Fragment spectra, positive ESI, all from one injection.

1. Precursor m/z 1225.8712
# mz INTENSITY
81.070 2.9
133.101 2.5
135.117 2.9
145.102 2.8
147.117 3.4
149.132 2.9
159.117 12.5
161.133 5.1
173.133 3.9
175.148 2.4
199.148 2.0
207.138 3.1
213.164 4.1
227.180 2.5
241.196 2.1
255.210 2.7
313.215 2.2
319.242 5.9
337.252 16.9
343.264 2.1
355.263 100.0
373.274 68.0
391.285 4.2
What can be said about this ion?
By mass alone: 161.133 C12H17+, 159.117 C12H15+. RT = 4.9 min

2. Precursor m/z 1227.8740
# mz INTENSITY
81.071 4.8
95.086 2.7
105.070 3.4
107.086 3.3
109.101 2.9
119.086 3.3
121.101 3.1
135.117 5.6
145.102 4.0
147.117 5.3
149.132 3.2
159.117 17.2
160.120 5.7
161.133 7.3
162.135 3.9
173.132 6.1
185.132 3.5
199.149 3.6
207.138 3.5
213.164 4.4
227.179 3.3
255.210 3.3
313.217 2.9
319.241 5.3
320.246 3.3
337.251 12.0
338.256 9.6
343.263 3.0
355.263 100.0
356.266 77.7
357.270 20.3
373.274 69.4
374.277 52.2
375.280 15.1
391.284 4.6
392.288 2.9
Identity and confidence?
By mass alone: 173.132 C13H17+, 161.133 C12H17+, 159.117 C12H15+, 147.117 C11H15+, 135.117 C10H15+. RT = 4.8 min

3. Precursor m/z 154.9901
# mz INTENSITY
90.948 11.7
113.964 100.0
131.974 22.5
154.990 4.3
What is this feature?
Reads as inorganic or metal-containing ion. RT = 5.0 min

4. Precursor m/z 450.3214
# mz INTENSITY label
81.071 6.6 C6H9+
91.055 3.3
95.086 3.7
99.045 3.9
101.060 3.5
105.070 4.1 C8H9+
107.086 4.6 C8H11+
109.102 3.8
121.101 4.5 C9H13+
133.101 6.2 C10H13+
135.117 4.7 C10H15+
145.101 6.6 C11H13+
146.058 5.6
147.117 8.7 C11H15+
159.117 16.7 C12H15+
161.133 9.5 C12H17+
163.112 3.8
173.133 5.2 C13H17+
181.122 3.5
191.055 4.0
199.148 4.7 C15H19+
213.164 5.7 C16H21+
215.180 3.7
227.180 4.8 C17H23+
241.194 3.5
245.154 3.5
254.202 3.4
272.209 4.4
281.163 3.9
319.243 7.0 C24H31+
337.251 16.2
343.262 3.6
355.263 100.0 C24H35O2+ (C2H9NO3 lost)
373.273 26.8
396.299 6.3
414.307 7.6
Best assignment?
Likely formula C26H40O5 ([M+NH4]+, ion C26H44NO5+). Likely class: Steroids and steroid derivatives. RT = 4.9 min.
Chance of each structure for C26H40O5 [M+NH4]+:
CC(=O)OC1CCC2(C)C(CC(=O)C3C2CCC2(C)C(C(C)CCC(=O)O)CCC32)C1 (0.10)
CC(=O)OC1CCC2(C)C(C1)C(=O)CC1C2CCC2(C)C(C(C)CCC(=O)O)CCC12 (in silico) (0.04)
none of these (0.86)

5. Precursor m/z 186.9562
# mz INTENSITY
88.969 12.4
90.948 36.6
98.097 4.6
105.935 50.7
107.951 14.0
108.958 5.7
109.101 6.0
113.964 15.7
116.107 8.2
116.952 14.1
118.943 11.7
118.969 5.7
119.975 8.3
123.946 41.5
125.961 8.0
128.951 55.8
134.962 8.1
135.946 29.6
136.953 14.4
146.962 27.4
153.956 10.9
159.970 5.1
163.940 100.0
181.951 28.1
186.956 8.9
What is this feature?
Reads as inorganic or metal-containing ion. RT = 5.1 min

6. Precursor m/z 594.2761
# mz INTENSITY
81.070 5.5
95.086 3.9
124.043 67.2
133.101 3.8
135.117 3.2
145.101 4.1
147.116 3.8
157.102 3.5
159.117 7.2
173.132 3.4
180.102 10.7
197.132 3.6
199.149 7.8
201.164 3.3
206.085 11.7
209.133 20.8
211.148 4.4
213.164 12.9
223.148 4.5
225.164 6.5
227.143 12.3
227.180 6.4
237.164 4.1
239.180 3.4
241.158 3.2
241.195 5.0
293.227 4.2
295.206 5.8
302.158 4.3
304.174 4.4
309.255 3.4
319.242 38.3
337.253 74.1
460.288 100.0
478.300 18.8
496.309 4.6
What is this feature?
Tentative composition C26H44NO14+. The call may need more than this one scan. RT = 5.0 min

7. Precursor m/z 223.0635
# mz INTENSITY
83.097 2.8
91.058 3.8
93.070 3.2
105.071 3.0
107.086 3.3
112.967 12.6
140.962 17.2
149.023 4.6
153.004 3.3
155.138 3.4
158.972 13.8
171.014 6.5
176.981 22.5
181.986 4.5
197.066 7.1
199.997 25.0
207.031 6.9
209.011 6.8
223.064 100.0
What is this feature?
By mass alone: 107.086 C8H11+, 93.070 C7H9+. RT = 4.9 min

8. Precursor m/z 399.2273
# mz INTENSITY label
81.070 3.1
91.055 2.7
93.070 2.9
95.086 3.1
105.070 3.3
107.050 18.4 C7H7O+
107.086 6.4 C8H11+
108.081 17.6 C7H10N+
109.102 3.5
119.086 2.4
126.092 5.2 C7H12NO+
133.101 6.7 C10H13+
145.100 3.8
147.117 4.0 C11H15+
150.091 18.2 C9H12NO+
159.117 3.8
168.102 100.0 C9H14NO2+
180.103 5.3 C10H14NO2+
185.133 2.6
187.149 3.3
211.149 2.6
214.122 16.3
225.164 2.6
243.174 2.9
247.170 3.3
256.134 5.9 C16H18NO2+
257.192 2.6
261.185 4.2 C17H25O2+
274.143 64.3 C16H20NO3+
275.175 21.8 C16H23N2O2+
293.186 35.4 C16H25N2O3+
339.207 3.5
363.268 4.0
381.277 5.5
381.318 3.7
399.230 15.9 C23H31N2O4+ precursor
What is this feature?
Likely formula C23H30N2O4 ([M+H]+, ion C23H31N2O4+). RT = 4.9 min

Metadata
Species: Mus musculus
Acquired on: Q Exactive
Method: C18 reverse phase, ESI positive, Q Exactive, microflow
Material: feces
Health: healthy
Diet phase: returned to normal diet
Treatment: iron-deficient diet
Time: day 96
Extract: methanol-water (4:1)
Study: 09182020 Mouse diet study microflow
Repository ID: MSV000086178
